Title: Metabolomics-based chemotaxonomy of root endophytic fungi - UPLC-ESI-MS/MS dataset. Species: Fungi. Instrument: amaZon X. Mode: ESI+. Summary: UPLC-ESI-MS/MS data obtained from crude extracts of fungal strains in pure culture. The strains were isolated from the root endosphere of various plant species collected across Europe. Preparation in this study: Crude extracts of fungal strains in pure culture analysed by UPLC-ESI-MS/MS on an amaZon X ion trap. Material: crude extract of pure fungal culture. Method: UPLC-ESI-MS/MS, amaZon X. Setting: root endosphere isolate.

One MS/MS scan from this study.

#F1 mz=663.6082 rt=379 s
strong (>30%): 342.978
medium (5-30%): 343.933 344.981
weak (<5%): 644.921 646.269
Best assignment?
Likely inorganic or metal-containing ion. Estimated probability 0.65.
